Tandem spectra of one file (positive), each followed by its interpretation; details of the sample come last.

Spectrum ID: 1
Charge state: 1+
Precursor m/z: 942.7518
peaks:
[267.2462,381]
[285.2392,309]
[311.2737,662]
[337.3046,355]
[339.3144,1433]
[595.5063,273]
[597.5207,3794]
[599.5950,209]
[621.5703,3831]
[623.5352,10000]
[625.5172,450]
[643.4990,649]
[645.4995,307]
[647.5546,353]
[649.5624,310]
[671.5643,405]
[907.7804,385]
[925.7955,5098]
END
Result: Best ion formula, uncertain: C61H100NO6+. Observed at 26.1 min.

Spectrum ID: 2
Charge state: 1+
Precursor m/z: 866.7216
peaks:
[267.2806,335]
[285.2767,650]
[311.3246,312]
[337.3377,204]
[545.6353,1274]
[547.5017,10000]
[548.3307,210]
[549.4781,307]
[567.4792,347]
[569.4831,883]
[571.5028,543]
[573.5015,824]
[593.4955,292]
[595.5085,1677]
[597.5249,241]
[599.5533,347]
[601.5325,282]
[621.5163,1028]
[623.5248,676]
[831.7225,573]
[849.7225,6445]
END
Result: Best ion formula, uncertain: C55H96NO6+. This scan alone may not settle the call. Observed at 26.0 min.

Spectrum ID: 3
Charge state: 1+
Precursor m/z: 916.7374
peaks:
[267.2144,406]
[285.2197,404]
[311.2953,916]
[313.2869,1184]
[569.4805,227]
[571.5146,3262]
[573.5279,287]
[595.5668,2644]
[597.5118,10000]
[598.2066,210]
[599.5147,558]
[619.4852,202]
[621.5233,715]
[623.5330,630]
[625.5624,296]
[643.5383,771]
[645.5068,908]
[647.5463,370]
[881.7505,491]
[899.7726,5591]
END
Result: Best ion formula, uncertain: C59H98NO6+. Class: Glycerolipids. Confidence 0.80. Observed at 26.0 min.
Fragment ions: 311.2953 C20H39O2+ | 595.5668 C38H75O4+ | 597.5118 C39H67NO3+• | 621.5233 C42H69O3+ | 645.5068 C40H69O6+

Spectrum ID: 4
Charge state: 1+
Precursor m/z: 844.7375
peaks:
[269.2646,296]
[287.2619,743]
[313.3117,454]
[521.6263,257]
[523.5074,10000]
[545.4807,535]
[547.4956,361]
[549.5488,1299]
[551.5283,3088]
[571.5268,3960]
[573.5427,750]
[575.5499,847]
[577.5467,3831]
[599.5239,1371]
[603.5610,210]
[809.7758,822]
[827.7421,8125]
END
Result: Best ion formula, uncertain: C53H98NO6+. Observed at 26.9 min.

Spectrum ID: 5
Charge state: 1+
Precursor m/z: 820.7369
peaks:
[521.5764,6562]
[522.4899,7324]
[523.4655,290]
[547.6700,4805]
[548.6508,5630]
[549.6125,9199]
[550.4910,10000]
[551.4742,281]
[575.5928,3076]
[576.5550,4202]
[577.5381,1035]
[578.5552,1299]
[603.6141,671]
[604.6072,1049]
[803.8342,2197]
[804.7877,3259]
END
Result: Best ion formula, uncertain: C51H98NO6+. Observed at 27.0 min.

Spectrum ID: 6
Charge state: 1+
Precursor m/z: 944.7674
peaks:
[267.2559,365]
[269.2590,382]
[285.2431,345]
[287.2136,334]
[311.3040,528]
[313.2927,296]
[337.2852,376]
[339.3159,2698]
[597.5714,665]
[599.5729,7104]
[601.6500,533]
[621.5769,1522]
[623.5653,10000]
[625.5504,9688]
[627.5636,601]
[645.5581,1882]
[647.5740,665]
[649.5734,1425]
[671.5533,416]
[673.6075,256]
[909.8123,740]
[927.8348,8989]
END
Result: Best ion formula, uncertain: C61H102NO6+. This scan alone may not settle the call. Observed at 26.5 min.

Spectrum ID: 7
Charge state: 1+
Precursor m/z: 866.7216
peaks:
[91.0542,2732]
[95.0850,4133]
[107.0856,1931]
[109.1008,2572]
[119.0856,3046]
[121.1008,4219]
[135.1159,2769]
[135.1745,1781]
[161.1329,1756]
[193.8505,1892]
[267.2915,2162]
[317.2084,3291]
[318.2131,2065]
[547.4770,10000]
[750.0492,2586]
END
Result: The ion is C55H96NO6+. Confidence 1.00. Observed at 26.0 min.
Fragment ions: 91.0542 C7H7+ | 95.0850 C7H11+ | 107.0856 C8H11+ | 109.1008 C8H13+ | 119.0856 C9H11+ | 121.1008 C9H13+ | 135.1159 C10H15+ | 161.1329 C12H17+

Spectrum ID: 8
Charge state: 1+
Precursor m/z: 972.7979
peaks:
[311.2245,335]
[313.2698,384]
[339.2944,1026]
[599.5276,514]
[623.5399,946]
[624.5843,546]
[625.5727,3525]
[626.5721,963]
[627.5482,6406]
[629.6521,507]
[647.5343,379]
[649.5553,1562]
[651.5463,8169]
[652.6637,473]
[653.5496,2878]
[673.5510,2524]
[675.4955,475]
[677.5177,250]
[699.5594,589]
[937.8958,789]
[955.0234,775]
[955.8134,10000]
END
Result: Best ion formula, uncertain: C63H106NO6+. Observed at 26.9 min.

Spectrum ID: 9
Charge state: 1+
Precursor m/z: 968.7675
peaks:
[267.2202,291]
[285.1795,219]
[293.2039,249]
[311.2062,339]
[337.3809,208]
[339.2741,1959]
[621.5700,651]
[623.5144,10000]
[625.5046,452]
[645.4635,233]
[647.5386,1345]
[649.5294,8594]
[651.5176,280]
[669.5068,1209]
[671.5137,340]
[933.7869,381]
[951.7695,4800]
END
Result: Best ion formula, uncertain: C63H102NO6+. Confidence 0.80. Observed at 26.3 min.
Fragment ions: 647.5386 C44H71O3+ | 649.5294 C39H71NO6+• | 669.5068 C42H69O6+ | 951.7695 C63H101NO5+•

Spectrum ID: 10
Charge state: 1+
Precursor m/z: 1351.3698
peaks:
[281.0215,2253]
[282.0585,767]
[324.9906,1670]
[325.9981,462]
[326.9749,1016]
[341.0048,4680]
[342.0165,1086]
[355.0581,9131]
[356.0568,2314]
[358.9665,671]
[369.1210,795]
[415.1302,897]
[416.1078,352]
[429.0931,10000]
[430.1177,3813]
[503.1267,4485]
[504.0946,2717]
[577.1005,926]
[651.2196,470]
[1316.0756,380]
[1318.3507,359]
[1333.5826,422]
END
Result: Likely siloxane background ion. This scan alone may not settle the call. Confidence 0.93. Observed at 26.3 min.

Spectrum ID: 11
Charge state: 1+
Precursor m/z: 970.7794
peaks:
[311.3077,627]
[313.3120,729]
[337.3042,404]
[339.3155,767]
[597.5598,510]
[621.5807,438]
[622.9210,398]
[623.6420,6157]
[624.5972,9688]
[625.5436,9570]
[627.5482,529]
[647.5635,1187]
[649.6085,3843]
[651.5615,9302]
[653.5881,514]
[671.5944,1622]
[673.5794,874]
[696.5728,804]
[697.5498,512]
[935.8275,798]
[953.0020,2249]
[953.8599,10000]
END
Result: The ion is C63H104NO6+. This scan alone may not settle the call. Observed at 26.5 min.

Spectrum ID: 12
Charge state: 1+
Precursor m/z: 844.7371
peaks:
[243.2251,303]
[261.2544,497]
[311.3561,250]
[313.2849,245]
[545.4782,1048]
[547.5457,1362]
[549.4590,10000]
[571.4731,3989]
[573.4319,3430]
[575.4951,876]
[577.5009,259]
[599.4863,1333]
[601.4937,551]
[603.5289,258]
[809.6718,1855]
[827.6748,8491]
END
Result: The ion is C53H98NO6+. Much of the strong signal is not assigned to this ion. Observed at 26.7 min.

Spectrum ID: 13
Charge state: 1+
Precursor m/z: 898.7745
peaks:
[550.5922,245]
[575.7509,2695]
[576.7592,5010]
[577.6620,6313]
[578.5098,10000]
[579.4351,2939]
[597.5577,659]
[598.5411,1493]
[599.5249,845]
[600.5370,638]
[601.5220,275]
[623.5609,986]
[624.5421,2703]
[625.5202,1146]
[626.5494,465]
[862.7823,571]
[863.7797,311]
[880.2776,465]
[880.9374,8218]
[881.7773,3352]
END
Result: Best ion formula, uncertain: C57H102NO6+. The selected precursor is its M+2 isotope peak. Observed at 27.0 min.

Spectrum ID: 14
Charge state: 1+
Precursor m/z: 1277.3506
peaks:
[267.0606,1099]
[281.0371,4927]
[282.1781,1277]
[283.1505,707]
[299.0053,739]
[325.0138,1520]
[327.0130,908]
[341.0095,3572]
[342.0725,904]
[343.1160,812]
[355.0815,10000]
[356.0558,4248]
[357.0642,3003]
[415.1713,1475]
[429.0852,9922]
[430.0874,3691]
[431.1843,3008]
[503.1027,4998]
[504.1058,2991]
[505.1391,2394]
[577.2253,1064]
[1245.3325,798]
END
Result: Likely siloxane background ion. This scan alone may not settle the call. Confidence 0.93. Observed at 26.0 min.

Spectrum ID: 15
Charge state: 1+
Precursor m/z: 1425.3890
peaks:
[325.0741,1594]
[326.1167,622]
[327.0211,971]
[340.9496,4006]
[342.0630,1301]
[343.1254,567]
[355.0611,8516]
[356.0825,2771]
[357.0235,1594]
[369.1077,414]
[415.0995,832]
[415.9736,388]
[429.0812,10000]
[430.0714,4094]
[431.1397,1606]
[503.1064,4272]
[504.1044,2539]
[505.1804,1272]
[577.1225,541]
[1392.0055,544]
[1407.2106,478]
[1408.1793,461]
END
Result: Likely siloxane background ion. This scan alone may not settle the call. Confidence 0.93. Observed at 26.6 min.

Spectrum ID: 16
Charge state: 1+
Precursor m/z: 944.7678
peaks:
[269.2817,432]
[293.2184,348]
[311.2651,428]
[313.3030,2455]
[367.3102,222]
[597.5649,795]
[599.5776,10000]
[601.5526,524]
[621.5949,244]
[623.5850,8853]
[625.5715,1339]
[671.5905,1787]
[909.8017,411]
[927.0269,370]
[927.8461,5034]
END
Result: Best ion formula, uncertain: C61H102NO6+. This scan alone may not settle the call. Confidence 0.77. Observed at 26.7 min.
Fragment ions: 599.5776 C41H75O2+ | 625.5715 C46H73+

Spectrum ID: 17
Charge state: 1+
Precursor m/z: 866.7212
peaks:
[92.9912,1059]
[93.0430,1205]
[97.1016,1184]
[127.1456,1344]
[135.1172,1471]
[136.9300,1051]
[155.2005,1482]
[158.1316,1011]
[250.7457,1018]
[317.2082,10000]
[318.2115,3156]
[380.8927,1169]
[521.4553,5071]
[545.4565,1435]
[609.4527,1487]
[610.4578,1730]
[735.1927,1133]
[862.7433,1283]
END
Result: The ion is C55H96NO6+. Observed at 26.1 min.

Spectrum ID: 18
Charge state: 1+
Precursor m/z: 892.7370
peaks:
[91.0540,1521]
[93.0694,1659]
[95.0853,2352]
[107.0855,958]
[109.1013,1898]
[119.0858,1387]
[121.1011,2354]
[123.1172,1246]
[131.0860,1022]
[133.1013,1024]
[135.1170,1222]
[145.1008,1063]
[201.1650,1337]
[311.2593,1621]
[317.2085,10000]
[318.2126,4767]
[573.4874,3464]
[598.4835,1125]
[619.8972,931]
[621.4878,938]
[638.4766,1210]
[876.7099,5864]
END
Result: The ion is C57H98NO6+. Confidence 0.97. Observed at 26.1 min.
Fragment ions: 91.0540 C7H7+ | 93.0694 C7H9+ | 95.0853 C7H11+ | 107.0855 C8H11+ | 109.1013 C8H13+ | 119.0858 C9H11+ | 121.1011 C9H13+ | 123.1172 C9H15+ | 131.0860 C10H11+ | 133.1013 C10H13+ | 135.1170 C10H15+ | 145.1008 C11H13+ | 573.4874 C37H65O4+ | 598.4835 C38H64NO4+ | 621.4878 C41H65O4+ | 638.4766 C40H64NO5+ | 876.7099 C56H94NO6+ (CH4 lost)

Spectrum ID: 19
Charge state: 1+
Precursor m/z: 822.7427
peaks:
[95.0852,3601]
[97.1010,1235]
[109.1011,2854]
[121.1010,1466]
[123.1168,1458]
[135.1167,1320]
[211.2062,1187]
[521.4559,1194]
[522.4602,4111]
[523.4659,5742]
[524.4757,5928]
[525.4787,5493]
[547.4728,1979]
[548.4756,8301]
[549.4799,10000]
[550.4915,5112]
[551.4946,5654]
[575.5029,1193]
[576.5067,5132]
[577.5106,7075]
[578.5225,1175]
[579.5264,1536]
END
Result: The ion is C51H98NO6+. The selected precursor is its M+2 isotope peak. Observed at 27.0 min.

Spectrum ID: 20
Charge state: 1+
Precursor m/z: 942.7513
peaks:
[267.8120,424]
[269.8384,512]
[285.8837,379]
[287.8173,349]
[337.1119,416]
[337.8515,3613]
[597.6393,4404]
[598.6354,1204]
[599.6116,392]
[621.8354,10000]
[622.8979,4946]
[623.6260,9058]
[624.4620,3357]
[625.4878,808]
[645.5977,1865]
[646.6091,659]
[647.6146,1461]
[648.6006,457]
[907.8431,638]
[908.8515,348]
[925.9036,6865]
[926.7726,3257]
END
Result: Best ion formula, uncertain: C61H100NO6+. Much of the strong signal is not assigned to this ion. Observed at 25.9 min.

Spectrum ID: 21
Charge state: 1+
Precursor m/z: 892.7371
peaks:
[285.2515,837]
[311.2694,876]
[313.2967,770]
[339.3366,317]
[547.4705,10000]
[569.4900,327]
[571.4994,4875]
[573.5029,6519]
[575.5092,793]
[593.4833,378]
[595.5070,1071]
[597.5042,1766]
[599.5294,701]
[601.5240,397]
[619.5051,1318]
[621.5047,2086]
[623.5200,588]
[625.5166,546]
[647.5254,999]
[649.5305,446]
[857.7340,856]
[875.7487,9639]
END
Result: Best ion formula, uncertain: C57H98NO6+. This scan alone may not settle the call. Observed at 26.3 min.

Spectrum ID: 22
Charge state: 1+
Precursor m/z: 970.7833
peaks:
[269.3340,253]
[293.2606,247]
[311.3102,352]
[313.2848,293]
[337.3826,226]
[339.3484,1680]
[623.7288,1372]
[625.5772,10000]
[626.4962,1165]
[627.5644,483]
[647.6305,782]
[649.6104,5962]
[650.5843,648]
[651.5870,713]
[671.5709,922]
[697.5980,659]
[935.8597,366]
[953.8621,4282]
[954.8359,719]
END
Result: Best ion formula, uncertain: C63H104NO6+. Observed at 26.6 min.

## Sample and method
Source: Homo sapiens
Study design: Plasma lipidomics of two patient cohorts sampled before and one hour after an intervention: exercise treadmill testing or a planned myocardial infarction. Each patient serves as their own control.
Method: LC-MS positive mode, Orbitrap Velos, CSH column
Material: plasma
Extract: modified Folch chloroform/methanol
Data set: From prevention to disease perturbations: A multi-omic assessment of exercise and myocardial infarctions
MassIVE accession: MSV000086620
